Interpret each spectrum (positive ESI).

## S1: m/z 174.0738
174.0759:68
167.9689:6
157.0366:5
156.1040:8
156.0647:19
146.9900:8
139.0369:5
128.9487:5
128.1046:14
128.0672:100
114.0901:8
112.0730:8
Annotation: Ranked ion formulas (unconfirmed): C5H13NNaO4+ (score 0.11, explains 39%). Mass differences fit CH2O2 to 128.0672. Eluted at 17 s.

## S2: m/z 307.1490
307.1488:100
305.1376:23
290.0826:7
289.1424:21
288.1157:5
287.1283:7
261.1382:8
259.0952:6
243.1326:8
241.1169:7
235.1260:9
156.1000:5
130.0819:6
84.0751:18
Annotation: Mass differences fit CH2O2 + H2O to 243.1326. Eluted at 19 s.

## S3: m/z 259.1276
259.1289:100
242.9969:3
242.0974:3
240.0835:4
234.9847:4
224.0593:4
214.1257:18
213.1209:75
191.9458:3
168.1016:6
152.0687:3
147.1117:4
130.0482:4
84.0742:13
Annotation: C11H19N2O5+; most likely C11H18N2O5 as [M+H]+. No structure assigned. A better scan would help confirm this. Confidence 0.76. Eluted at 21 s.
Peaks:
  259.1289 precursor
  213.1209 C10H17N2O3+ (CH2O2 lost)
  168.1016 C9H14NO2+ (C2H5NO3 lost)
  152.0687 C8H10NO2+
  147.1117 C6H15N2O2+
  130.0482 C5H8NO3+

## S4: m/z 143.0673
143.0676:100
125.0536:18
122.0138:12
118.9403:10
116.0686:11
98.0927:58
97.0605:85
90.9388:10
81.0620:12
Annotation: Best ion formula, uncertain: C5H12NaO3+. Eluted at 22 s.

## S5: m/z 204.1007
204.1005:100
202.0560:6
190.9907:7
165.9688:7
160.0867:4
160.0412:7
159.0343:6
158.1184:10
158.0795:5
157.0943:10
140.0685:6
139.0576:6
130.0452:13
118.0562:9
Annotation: Best ion formula, uncertain: C12H14NO2+. A better scan would help confirm this. Eluted at 31 s.

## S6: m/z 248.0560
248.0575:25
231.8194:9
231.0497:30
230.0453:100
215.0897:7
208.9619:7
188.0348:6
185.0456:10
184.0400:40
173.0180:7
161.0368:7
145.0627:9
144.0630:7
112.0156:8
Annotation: Best ion formula, uncertain: C9H14NO5S+. A better scan would help confirm this. Confidence 0.71. Eluted at 47 s.
Peaks:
  248.0575 precursor
  230.0453 C9H12NO4S+ (H2O lost)
  188.0348 C7H10NO3S+ (C2H4O2 lost)

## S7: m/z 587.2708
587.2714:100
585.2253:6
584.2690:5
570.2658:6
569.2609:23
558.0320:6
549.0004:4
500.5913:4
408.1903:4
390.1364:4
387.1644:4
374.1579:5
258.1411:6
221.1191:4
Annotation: Ranked ion formulas (unconfirmed): C29H39N4O9+ (score 0.11, explains 66%). Mass differences fit H2O to 569.2609. Eluted at 148 s.

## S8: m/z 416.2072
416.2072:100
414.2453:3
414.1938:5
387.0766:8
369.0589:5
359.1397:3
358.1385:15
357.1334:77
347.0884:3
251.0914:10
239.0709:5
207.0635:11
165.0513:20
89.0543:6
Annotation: Mass differences fit C3H9N to 357.1334. Eluted at 167 s.

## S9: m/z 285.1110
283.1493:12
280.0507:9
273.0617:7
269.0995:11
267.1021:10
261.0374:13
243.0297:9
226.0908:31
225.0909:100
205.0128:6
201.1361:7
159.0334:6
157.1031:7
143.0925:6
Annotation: Best ion formula, uncertain: C17H17O4+. A better scan would help confirm this. Confidence 0.76. Eluted at 168 s.
Peaks:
  267.1021 C17H15O3+ (H2O lost)
  225.0909 C15H13O2+ (C2H4O2 lost)

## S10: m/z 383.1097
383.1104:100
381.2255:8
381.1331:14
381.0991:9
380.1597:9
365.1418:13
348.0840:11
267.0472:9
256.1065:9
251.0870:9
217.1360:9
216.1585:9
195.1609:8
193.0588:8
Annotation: Best ion formula, uncertain: C19H20NaO7+. Another ion of the same compound would help confirm this. Eluted at 174 s.

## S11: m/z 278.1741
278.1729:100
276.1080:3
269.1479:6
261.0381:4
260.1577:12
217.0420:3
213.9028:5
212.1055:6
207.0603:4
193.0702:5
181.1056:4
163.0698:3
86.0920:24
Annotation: The ion is C16H24NO3+. A better scan would help confirm this. Eluted at 194 s.

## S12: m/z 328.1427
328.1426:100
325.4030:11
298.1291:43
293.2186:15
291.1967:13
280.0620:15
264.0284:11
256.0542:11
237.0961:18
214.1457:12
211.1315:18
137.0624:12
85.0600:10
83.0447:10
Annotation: Mass differences fit CH2O to 298.1291. Eluted at 214 s.

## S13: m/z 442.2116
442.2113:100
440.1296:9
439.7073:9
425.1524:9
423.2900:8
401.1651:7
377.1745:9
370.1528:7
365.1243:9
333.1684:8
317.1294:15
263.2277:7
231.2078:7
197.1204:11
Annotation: Best ion formula, uncertain: C25H29N3NaO3+. Another ion of the same compound would help confirm this. Confidence 0.81. Eluted at 215 s.

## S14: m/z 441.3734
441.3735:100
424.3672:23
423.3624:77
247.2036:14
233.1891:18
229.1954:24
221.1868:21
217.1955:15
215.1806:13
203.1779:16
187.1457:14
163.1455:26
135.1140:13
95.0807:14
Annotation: [M+H]+ of C30H48O2; best candidate, uncertain: Soyaspongenol C, CC1(C)C=CC2(C)CCC3(C)C(=CCC4C5(C)CCC(O)C(C)(CO)C5CCC43C)C2C1. Confidence 0.54. Eluted at 292 s.
Ranked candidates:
  Soyaspongenol C, CC1(C)C=CC2(C)CCC3(C)C(=CCC4C5(C)CCC(O)C(C)(CO)C5CCC43C)C2C1 as [M+H]+, p=0.54
  Canophyllal, CC1C(=O)CCC2C1(C)CCC1C2(C)CCC2(C)C3CC(C)(C)CCC3(C=O)CCC12C as [M+H]+, p=0.10
  allobetulone, CC1(C)CCC23CCC4(C)C(CCC5C6(C)CCC(=O)C(C)(C)C6CCC54C)C2C1OC3 as [M+H]+, p=0.09
  CC1(C)CCC23CCC4(C)C(CCC5C6(C)CC(=O)CC(C)(C)C6CCC54C)C2C1OC3 as [M+H]+, p=0.08
  soyasapogenol B, CC1(C)CC(O)C2(C)CCC3(C)C(=CCC4C5(C)CCC(O)C(C)(CO)C5CCC43C)C2C1 as [M+H-H2O]+, p=0.05
  something else, p=0.14
Peaks:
  441.3735 precursor
  423.3624 C30H47O+ (H2O lost)
  247.2036 C17H27O+
  233.1891 C16H25O+
  229.1954 C17H25+
  221.1868 C15H25O+
  217.1955 C16H25+
  215.1806 C16H23+
  203.1779 C15H23+
  187.1457 C14H19+

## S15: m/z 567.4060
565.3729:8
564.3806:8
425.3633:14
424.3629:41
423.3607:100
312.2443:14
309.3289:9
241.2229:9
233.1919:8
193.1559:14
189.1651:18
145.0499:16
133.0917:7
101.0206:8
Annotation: Best ion formula, uncertain: C36H55O5+. A better scan would help confirm this. Confidence 0.82. Eluted at 306 s.
Peaks:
  423.3607 C30H47O+
  193.1559 C13H21O+
  145.0499 C6H9O4+

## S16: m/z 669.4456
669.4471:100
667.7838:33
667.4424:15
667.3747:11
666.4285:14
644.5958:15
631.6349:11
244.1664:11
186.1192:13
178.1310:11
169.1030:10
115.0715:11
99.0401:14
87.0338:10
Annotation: Not annotated. Eluted at 343 s.

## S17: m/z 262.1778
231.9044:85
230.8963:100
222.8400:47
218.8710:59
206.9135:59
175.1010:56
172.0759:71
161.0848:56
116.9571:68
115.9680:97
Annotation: Best ion formula, uncertain: C16H24NO2+. A better scan would help confirm this. Eluted at 452 s.

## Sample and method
Organism or sample type: Homo sapiens
MS platform: maXis
Study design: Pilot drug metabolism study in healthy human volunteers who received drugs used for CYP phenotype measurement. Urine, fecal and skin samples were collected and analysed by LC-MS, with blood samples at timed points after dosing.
Clinical group: healthy
Material: feces
Dataset: DrugMetabolism
Repository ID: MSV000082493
